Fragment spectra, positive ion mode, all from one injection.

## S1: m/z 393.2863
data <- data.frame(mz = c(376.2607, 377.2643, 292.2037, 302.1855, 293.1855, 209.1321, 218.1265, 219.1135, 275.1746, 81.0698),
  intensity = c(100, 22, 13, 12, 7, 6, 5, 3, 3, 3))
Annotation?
Tentatively CC(C)(C)C(=O)Nc1cc(NC(=O)C(C)(C)C)cc(NC(=O)C(C)(C)C)c1 (C21H33N3O3, [M+NH4]+). Likely class: Benzene and substituted derivatives. It comes off at 5.6 min.
Assigned peaks: 376.2607 C21H34N3O3+ loss of NH3; 293.1855 C16H25N2O3+ loss of C5H12N2; 292.2037 C16H26N3O2+ loss of C5H11NO; 209.1321 C16H17+ loss of C5H20N4O3
Candidates for C21H33N3O3 [M+NH4]+, with the chance of each: CC(C)(C)C(=O)Nc1cc(NC(=O)C(C)(C)C)cc(NC(=O)C(C)(C)C)c1 (0.66); N-[3,5-bis(2-methylbutanoylamino)phenyl]-2-methylbutanamide, CCC(C)C(=O)Nc1cc(NC(=O)C(C)CC)cc(NC(=O)C(C)CC)c1 (0.05); not listed (0.29)

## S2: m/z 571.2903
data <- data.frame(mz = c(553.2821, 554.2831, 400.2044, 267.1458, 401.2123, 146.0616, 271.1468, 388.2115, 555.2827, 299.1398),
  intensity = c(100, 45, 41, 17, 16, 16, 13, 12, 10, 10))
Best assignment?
Likely formula C33H38N4O5 ([M+H]+, ion C33H39N4O5+). It comes off at 5.3 min.
Assigned peaks: 553.2821 C33H37N4O4+ loss of H2O; 267.1458 C12H19N4O3+; 146.0616 C9H8NO+

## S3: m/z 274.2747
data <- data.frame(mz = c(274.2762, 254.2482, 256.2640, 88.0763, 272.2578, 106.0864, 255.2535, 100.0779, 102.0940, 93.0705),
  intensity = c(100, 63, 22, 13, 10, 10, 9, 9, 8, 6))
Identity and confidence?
Ion formula C16H36NO2+; adduct and structure open. It comes off at 5.4 min.

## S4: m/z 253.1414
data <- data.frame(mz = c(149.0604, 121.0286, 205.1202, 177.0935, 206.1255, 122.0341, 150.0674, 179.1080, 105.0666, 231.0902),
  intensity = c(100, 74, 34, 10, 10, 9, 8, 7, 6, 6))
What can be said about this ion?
Ion formula C12H22NaO4+; adduct and structure open. This ion alone may not settle the call. It comes off at 4.8 min.

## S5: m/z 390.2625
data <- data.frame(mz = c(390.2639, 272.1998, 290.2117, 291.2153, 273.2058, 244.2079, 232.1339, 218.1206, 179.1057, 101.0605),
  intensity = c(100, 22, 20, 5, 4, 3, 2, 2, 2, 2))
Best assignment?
Likely formula C23H35NO4 ([M+H]+, ion C23H36NO4+). It comes off at 4.5 min.
Assigned peaks: 390.2639 C23H36NO4+ (precursor); 290.2117 C18H28NO2+ loss of C5H8O2; 244.2079 C17H26N+ loss of C6H10O4; 232.1339 C14H18NO2+ loss of C9H18O2; 218.1206 C13H16NO2+ loss of C10H20O2; 101.0605 C5H9O2+

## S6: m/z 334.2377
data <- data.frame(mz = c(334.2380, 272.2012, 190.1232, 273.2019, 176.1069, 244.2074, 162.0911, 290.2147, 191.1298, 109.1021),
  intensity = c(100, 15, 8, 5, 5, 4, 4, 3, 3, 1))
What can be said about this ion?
Likely formula C20H31NO3 ([M+H]+, ion C20H32NO3+). It comes off at 4.3 min.
Assigned peaks: 334.2380 C20H32NO3+ (precursor); 290.2147 C18H28NO2+ loss of C2H4O; 272.2012 C18H26NO+ loss of C2H6O2; 244.2074 C17H26N+ loss of C3H6O3; 190.1232 C12H16NO+ loss of C8H16O2; 176.1069 C11H14NO+ loss of C9H18O2; 162.0911 C10H12NO+ loss of C10H20O2; 109.1021 C8H13+

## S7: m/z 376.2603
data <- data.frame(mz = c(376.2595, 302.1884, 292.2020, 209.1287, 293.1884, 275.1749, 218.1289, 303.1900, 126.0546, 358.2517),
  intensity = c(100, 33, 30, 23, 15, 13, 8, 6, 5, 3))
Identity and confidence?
[M+H]+ of C21H33N3O3, probably CC(C)(C)C(=O)Nc1cc(NC(=O)C(C)(C)C)cc(NC(=O)C(C)(C)C)c1. Likely class: Benzene and substituted derivatives. It comes off at 5.6 min.
Assigned peaks: 376.2595 C21H34N3O3+ (precursor); 358.2517 C21H32N3O2+ loss of H2O; 302.1884 C17H24N3O2+ loss of C4H10O; 293.1884 C16H25N2O3+ loss of C5H9N; 292.2020 C16H26N3O2+ (*Nc1cc(NC(=O)C(C)(C)C)cc(NC(=O)C(C)(C)C)c1); 275.1749 C16H23N2O2+ (*c1cc(NC(=O)C(C)(C)C)cc(NC(=O)C(C)(C)C)c1); 218.1289 C12H16N3O+ loss of C9H18O2; 209.1287 C11H17N2O2+ loss of C10H17NO; 126.0546 C6H8NO2+
Candidates for C21H33N3O3 [M+H]+, with the chance of each: CC(C)(C)C(=O)Nc1cc(NC(=O)C(C)(C)C)cc(NC(=O)C(C)(C)C)c1 (0.70); not listed (0.30)

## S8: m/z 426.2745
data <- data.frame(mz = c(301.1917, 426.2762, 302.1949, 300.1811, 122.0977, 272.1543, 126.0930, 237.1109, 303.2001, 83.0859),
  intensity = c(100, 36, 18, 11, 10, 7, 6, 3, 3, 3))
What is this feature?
Tentative composition C25H36N3O3+. It comes off at 4.5 min.
Assigned peaks: 426.2762 C25H36N3O3+ (precursor); 301.1917 C18H25N2O2+ loss of C7H11NO; 126.0930 C7H12NO+; 122.0977 C8H12N+

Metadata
Sample origin: Ceratotherium simum simum
Instrument: maXis
Study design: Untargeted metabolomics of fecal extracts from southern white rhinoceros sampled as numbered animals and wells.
Sample metadata: method: C18 RP-UHPLC, positive mode, Bruker maXis Impact; material: feces; extract: methanol
Dataset: SD Zoo - TheWilds - Maxis
Repository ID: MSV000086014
